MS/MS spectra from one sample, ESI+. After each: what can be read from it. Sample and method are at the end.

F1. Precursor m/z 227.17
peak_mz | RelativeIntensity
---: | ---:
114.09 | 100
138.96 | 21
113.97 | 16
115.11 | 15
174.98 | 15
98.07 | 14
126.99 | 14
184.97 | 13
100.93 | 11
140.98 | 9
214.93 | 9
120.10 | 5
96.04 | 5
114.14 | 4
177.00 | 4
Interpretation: Ion formula C12H23N2O2+; adduct and structure open. A better scan would help confirm this. Eluted at 2.6 min.

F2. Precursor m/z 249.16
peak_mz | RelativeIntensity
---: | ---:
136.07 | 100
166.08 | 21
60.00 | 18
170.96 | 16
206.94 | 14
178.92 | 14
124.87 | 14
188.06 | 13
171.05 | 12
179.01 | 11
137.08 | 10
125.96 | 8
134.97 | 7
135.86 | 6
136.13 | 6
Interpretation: Ion formula C12H22N2NaO2+; adduct and structure open. A better scan would help confirm this. Eluted at 2.6 min.

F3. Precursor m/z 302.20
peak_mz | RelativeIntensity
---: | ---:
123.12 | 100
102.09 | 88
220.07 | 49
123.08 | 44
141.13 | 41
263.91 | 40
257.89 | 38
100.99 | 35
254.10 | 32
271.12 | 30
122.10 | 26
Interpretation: Ion formula C15H28NO5+; adduct and structure open. A better scan would help confirm this. Eluted at 2.7 min.

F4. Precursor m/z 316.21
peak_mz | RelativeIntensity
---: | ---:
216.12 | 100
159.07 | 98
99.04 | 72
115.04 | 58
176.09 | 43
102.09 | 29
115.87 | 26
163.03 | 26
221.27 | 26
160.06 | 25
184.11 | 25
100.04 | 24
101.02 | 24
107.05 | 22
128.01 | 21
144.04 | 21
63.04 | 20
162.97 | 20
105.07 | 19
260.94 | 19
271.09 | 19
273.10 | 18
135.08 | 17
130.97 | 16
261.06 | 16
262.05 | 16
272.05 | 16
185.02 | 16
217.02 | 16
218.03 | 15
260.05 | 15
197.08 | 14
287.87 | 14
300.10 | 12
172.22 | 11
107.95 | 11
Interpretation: Best ion formula, uncertain: C16H30NO5+. A better scan would help confirm this. Eluted at 2.9 min.

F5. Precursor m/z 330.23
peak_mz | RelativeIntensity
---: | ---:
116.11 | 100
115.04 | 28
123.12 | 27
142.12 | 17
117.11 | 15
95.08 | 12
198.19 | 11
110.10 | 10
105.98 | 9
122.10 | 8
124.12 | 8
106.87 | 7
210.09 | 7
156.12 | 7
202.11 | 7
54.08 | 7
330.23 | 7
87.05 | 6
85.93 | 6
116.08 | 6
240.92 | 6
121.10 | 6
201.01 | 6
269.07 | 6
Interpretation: Likely formula C17H31NO5 ([M+H]+, ion C17H32NO5+). Eluted at 3.1 min.

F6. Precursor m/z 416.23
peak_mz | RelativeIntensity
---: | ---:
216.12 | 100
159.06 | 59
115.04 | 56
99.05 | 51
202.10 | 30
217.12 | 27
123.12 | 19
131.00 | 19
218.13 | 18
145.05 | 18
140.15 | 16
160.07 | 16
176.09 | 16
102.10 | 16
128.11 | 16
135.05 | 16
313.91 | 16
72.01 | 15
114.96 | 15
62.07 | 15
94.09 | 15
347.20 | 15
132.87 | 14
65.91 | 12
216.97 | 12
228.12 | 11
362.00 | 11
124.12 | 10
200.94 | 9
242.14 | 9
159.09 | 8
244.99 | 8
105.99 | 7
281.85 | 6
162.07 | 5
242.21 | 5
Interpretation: Likely formula C20H33NO8 ([M+H]+, ion C20H34NO8+). A better scan would help confirm this. Eluted at 3.2 min.
Ranked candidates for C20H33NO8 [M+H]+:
  COC(=O)CCC(=O)OCCN1C(C)(C)CC(OC(=O)CCC(=O)O)CC1(C)C (in silico) 14%
  something else 86%

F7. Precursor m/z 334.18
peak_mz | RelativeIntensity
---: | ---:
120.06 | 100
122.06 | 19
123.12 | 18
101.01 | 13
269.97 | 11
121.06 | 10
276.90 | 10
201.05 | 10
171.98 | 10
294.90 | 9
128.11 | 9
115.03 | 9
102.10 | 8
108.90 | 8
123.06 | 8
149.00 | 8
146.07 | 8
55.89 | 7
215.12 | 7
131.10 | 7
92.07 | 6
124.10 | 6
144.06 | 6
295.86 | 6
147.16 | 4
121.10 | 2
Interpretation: Tentatively Adiphenine, CCN(CC)CCOC(=O)C(c1ccccc1)c1ccccc1 (C20H25NO2, [M+Na]+). Another ion of the same compound would help confirm this. Eluted at 3.2 min.

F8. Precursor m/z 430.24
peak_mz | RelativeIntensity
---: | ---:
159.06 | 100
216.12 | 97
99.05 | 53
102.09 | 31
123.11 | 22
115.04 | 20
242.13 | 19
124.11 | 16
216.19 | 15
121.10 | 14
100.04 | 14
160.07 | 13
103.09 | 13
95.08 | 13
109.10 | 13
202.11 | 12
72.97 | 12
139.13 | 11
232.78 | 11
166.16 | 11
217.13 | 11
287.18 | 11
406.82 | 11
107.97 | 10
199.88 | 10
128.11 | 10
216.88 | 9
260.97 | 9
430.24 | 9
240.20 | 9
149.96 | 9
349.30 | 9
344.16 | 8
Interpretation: Likely COC(=O)CCC(=O)OCCN1C(C)(C)CC(OC(=O)CCC(=O)OC)CC1(C)C (C21H35NO8, [M+H]+). A better scan would help confirm this. Eluted at 3.4 min.
Ranked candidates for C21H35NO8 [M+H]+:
  COC(=O)CCC(=O)OCCN1C(C)(C)CC(OC(=O)CCC(=O)OC)CC1(C)C 72%
  something else 28%

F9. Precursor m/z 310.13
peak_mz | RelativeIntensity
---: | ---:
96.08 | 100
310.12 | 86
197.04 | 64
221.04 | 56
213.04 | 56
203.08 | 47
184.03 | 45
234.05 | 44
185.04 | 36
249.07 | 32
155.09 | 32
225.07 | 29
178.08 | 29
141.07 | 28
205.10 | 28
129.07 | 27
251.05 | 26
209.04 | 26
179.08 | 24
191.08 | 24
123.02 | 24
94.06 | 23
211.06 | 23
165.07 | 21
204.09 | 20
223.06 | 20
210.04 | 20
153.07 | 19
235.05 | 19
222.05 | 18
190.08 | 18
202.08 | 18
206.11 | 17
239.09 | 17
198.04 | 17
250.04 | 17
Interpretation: Likely formula C19H19NOS ([M+H]+, ion C19H20NOS+). A better scan would help confirm this. Eluted at 3.7 min.
Ranked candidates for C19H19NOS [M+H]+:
  Ketotifen, CN1CCC(=C2c3ccccc3CC(=O)c3sccc32)CC1 23%
  CN1CCC(=C2c3ccccc3C(O)=Cc3ccsc32)CC1 4%
  9-(1-methylpiperidin-4-ylidene)thioxanthene 10-oxide, CN1CCC(=C2c3ccccc3S(=O)c3ccccc32)CC1 4%
  something else 69%

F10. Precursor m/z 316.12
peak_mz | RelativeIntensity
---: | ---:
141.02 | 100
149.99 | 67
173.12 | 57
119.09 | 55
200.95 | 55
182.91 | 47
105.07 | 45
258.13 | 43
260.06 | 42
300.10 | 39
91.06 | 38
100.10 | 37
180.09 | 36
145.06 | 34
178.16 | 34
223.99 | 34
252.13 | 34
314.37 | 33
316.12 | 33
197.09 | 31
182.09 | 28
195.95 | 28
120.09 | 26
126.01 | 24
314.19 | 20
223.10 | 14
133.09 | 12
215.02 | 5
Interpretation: Best ion formula, uncertain: C14H22NO5S+. Eluted at 3.8 min.
Ranked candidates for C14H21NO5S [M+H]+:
  Cc1cc(C)c(S(=O)(=O)ONC(=O)OC(C)(C)C)c(C)c1 48%
  something else 52%

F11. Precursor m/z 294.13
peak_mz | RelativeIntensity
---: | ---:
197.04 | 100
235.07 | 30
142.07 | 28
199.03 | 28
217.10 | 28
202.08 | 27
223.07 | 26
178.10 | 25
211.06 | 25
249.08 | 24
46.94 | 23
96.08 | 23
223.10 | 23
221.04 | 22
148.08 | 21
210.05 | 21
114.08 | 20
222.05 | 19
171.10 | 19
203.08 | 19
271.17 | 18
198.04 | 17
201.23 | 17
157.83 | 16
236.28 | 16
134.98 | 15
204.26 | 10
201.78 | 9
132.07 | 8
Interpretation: Tentatively pimethixene, CN1CCC(=C2c3ccccc3Sc3ccccc32)CC1 (C19H19NS, [M+H]+). Eluted at 4.2 min.

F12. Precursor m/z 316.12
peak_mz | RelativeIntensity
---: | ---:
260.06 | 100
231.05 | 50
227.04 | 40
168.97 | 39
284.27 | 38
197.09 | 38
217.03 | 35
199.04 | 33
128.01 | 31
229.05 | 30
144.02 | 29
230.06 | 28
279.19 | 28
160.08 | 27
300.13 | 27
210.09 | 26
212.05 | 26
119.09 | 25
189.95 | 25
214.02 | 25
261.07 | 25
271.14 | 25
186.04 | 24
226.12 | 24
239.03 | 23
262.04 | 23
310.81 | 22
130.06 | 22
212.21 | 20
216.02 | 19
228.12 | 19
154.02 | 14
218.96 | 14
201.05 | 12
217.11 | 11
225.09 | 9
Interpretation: Tentatively Bumetrizole, Cc1cc(-n2nc3ccc(Cl)cc3n2)c(O)c(C(C)(C)C)c1 (C17H18ClN3O, [M+H]+). Eluted at 4.2 min.

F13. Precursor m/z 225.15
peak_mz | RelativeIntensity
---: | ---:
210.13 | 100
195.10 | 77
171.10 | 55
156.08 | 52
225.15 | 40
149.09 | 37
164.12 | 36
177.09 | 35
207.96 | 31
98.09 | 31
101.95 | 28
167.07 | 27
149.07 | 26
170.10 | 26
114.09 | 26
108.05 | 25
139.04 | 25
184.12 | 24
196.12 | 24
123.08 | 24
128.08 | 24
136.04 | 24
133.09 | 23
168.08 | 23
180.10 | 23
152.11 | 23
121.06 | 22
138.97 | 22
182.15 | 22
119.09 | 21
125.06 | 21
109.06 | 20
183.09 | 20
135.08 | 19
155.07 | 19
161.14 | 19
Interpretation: Best ion formula, uncertain: C13H21O3+. A better scan would help confirm this. Eluted at 4.7 min.

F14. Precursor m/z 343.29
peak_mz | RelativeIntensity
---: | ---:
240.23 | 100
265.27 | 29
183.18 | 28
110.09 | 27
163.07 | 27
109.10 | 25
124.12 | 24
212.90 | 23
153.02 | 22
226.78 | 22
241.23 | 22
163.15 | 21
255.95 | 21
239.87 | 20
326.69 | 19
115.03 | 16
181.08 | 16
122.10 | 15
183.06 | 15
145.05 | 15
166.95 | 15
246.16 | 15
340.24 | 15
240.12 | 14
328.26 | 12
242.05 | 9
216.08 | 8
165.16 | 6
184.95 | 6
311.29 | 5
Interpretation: Best ion formula, uncertain: C19H39N2O3+. Eluted at 4.7 min.

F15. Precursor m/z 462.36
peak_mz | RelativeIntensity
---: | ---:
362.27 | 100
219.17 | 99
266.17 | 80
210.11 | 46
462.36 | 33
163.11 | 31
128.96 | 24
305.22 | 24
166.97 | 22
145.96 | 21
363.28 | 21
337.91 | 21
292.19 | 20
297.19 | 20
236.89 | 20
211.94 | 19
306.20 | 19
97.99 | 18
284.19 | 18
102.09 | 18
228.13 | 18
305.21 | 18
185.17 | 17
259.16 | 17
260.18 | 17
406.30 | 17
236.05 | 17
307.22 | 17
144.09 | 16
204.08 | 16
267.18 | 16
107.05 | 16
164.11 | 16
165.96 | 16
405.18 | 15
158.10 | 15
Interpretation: Best ion formula, uncertain: C28H48NO4+. Eluted at 4.7 min.

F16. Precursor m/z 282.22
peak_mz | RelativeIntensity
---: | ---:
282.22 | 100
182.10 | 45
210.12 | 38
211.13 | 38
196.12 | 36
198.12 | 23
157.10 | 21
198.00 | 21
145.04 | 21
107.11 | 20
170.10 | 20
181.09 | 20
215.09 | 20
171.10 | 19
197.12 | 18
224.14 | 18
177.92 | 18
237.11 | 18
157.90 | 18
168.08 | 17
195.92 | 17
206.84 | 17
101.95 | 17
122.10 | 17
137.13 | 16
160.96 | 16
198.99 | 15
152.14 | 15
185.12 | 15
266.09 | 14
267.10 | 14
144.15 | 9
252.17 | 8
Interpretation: Best ion formula, uncertain: C20H28N+. Eluted at 4.8 min.

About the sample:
MS platform: maXis
Extract: methanol
Run type: standard
Dose: 10 µM
Data set: NIH Pharmacologically Active Library
Repository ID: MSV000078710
